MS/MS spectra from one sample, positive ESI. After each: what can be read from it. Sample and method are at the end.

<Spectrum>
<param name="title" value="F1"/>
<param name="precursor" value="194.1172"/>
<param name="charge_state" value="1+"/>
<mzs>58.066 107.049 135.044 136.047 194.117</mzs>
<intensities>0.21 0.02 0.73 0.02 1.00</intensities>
<ion>"C3H8N+" "" "C8H7O2+" "" "C11H16NO2+ (precursor)"</ion>
</Spectrum>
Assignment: Likely formula C11H16NO2 ([M]+, ion C11H16NO2+). Confidence 0.88. Eluted at 1.6 min.
Chance of each structure for C11H16NO2 [M]+: (4-carboxyphenyl)methyl-trimethylazanium, C[N+](C)(C)Cc1ccc(C(=O)O)cc1, p=50% | (3-carboxyphenyl)methyl-trimethylazanium, C[N+](C)(C)Cc1cccc(C(=O)O)c1, p=6% | other, p=44%

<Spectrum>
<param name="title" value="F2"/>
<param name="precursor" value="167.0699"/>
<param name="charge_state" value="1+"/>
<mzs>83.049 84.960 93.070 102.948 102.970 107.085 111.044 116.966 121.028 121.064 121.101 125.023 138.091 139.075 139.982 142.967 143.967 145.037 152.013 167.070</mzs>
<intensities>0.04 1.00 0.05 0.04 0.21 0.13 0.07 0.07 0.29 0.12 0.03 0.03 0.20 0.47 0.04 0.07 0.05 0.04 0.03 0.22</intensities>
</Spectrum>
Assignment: Likely formula C9H10O3 ([M+H]+, ion C9H11O3+). Much of the strong signal is not assigned to this ion. Eluted at 1.7 min.

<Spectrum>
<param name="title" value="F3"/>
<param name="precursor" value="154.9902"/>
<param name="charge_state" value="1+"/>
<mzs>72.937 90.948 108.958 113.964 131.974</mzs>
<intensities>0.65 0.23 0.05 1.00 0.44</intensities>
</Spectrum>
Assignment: Likely inorganic or metal-containing ion. Confidence 0.80. Eluted at 1.3 min.

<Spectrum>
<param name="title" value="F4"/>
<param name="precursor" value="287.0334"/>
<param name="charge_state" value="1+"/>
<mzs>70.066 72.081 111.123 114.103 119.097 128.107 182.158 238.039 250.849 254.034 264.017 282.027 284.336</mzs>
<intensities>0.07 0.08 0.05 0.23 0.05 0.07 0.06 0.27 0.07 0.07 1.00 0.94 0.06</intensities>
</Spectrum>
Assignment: By mass alone: 72.081 C4H10N+, 70.066 C4H8N+. No confident formula. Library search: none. Eluted at 1.6 min.

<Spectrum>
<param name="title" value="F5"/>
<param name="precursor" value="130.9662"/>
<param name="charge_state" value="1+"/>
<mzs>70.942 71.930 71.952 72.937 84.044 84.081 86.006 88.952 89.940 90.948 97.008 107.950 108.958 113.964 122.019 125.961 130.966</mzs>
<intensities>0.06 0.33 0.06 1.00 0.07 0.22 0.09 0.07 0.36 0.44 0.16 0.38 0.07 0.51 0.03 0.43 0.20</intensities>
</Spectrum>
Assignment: Likely inorganic or metal-containing ion. Confidence 0.80. Eluted at 1.7 min.

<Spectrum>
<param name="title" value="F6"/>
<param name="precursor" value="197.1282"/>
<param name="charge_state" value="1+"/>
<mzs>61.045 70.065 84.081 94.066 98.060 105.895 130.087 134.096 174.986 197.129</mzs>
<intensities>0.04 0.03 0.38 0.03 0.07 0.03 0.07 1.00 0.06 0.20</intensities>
<ion>"" "" "C5H10N+" "" "C5H8NO+" "" "C6H12NO2+" "C9H12N+" "" "C10H17N2O2+ (precursor)"</ion>
</Spectrum>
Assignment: Likely alpha-Amino-1H-pyrrole-1-hexanoic acid, NC(CCCCn1cccc1)C(=O)O (C10H16N2O2, [M+H]+). Likely class: Carboxylic acids and derivatives. Confidence 0.71. Eluted at 1.4 min.
Chance of each structure for C10H16N2O2 [M+H]+: alpha-Amino-1H-pyrrole-1-hexanoic acid, NC(CCCCn1cccc1)C(=O)O, p=71% | other, p=29%

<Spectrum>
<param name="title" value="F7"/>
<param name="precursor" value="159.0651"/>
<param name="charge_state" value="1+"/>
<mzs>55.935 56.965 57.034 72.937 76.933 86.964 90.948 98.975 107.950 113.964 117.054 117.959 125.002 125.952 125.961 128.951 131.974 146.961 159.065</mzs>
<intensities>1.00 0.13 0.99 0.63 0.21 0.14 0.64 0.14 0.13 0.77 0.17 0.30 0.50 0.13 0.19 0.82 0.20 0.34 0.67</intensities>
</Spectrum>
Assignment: Ion formula probably C7H11O4+. A better scan would help confirm this. Much of the strong signal is not assigned to this ion. Eluted at 1.6 min.

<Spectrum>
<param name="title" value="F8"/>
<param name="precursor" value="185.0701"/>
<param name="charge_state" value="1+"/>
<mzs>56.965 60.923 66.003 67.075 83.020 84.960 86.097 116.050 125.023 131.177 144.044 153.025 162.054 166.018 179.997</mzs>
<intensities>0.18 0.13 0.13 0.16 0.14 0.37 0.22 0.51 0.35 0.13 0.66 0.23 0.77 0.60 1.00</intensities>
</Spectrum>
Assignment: By mass alone: 116.050 C8H6N+. No confident formula. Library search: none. Eluted at 1.6 min.

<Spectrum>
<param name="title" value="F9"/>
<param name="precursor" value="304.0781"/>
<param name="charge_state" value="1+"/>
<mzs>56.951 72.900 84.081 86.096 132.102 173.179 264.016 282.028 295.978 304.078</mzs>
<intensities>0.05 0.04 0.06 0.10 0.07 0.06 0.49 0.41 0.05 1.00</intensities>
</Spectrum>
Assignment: By mass alone: 132.102 C6H14NO2+, 86.096 C5H12N+, 84.081 C5H10N+. Possible markers: 86.096 (leucine or isoleucine immonium). No confident formula. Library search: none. Eluted at 1.7 min.

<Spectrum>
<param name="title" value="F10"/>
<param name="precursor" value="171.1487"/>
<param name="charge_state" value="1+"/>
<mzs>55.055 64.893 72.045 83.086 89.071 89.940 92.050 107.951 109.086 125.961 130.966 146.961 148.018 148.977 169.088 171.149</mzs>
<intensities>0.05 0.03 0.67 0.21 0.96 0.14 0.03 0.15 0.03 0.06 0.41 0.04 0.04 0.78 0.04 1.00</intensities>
<ion>"C4H7+" "" "C3H6NO+" "C6H11+" "C3H9N2O+" "" "" "" "" "" "" "" "" "" "" "C9H19N2O+ (precursor)"</ion>
</Spectrum>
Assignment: Tentatively 3-Cyclohexyl-1,1-dimethylurea, CN(C)C(=O)NC1CCCCC1 (C9H18N2O, [M+H]+). Confidence 0.60. Eluted at 1.6 min.
Chance of each structure for C9H18N2O [M+H]+: 3-Cyclohexyl-1,1-dimethylurea, CN(C)C(=O)NC1CCCCC1, p=60% | other, p=40%

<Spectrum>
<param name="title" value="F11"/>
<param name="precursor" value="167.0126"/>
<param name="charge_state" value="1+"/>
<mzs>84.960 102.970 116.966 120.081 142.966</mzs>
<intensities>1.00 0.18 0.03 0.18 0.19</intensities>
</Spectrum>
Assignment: Likely calcium adduct ion: CaC5H7N2O2+. Confidence 0.86. Eluted at 1.4 min.

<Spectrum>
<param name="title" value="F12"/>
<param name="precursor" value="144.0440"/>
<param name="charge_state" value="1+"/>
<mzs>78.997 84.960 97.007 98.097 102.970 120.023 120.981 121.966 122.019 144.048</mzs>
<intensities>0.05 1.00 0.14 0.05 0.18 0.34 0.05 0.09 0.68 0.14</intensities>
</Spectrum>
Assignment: Ion formula probably C9H6NO+. A better scan would help confirm this. Much of the strong signal is not assigned to this ion. Eluted at 1.5 min.

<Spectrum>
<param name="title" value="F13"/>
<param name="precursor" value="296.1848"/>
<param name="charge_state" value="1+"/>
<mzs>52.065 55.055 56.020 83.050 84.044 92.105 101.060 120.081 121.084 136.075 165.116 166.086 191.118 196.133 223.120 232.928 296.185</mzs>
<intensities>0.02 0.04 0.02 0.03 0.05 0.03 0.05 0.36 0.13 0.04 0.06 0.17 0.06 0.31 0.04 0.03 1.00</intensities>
<ion>"" "C4H7+" "" "C5H7O+" "C4H6NO+" "" "C5H9O2+" "C8H10N+" "" "C8H10NO+" "" "C9H12NO2+" "" "C11H18NO2+" "C12H17NO3+•" "" "C16H26NO4+ (precursor)"</ion>
</Spectrum>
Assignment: Composition C16H26NO4+; not identified further. A better scan would help confirm this. Confidence 0.90. Eluted at 1.4 min.

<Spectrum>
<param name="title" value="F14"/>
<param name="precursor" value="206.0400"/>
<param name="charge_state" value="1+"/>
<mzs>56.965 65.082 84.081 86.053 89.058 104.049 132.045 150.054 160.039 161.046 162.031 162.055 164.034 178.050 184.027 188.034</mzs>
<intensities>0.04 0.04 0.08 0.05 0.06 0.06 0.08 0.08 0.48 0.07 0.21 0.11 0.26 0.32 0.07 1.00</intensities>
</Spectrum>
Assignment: By mass alone: 104.049 C7H6N+. No confident formula. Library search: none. Eluted at 1.7 min.

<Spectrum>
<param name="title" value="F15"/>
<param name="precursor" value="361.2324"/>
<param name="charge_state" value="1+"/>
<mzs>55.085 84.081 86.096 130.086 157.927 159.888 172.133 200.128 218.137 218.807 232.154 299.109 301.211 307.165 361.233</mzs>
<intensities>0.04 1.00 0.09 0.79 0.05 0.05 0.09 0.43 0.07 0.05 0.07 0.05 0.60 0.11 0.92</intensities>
<ion>"" "C5H10N+" "C5H12N+" "C6H12NO2+" "" "" "C9H18NO2+" "C10H18NO3+" "" "" "C11H22NO4+" "" "C15H29N2O4+" "" "C17H33N2O6+ (precursor)"</ion>
</Spectrum>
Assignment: Likely formula C17H32N2O6 ([M+H]+, ion C17H33N2O6+). Confidence 0.82. Eluted at 1.7 min.

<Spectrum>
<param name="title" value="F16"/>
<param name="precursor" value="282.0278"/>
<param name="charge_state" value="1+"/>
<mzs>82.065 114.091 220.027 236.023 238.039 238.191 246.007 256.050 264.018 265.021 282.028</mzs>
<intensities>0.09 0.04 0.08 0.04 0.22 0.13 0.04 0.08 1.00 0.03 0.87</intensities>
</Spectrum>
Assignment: Precursor loses H2O to 264.018, CO2 to 238.039. By mass alone: 82.065 C5H8N+. Candidate ion formulas, none certain: C8H14NO6P2+ (68% of fragment height). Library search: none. Eluted at 1.6 min.

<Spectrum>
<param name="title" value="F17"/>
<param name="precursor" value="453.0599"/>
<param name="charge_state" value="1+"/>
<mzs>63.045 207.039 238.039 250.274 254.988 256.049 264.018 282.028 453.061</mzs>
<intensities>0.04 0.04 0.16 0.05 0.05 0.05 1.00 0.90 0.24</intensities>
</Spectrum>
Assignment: Candidate ion formulas, none certain: C18H17N2O10S+ (88% of fragment height). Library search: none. Eluted at 1.6 min.

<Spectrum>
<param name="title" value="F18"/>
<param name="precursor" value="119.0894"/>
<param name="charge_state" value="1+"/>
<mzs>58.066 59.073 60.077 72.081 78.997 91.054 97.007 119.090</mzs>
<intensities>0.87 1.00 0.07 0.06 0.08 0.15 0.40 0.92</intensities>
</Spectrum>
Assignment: No confident formula. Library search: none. Eluted at 1.7 min.

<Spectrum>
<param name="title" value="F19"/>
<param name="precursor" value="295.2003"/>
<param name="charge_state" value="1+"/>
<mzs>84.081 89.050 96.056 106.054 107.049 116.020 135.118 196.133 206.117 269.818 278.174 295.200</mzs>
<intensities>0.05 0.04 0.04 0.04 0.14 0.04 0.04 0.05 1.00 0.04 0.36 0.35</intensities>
<ion>"C5H10N+" "" "" "" "C7H7O+" "" "" "C11H18NO2+" "C12H16NO2+" "" "C16H24NO3+" "C16H27N2O3+ (precursor)"</ion>
</Spectrum>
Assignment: Ion formula probably C16H27N2O3+. A better scan would help confirm this. Confidence 0.89. Eluted at 1.7 min.

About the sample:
Source: Mus musculus
MS platform: Q Exactive
Preparation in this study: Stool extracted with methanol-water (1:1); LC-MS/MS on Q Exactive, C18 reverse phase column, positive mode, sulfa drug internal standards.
This injection: time: necropsy; method: C18 reverse phase, positive mode, Q Exactive; strain: C57BL/6N; treatment: BBS (control); sleep: sleep deprivation; extract: methanol-water (1:1); latitude and longitude as deposited: 42.06 N, 87.67 W; material: stool
Data set: ONR Primary - Stool
MassIVE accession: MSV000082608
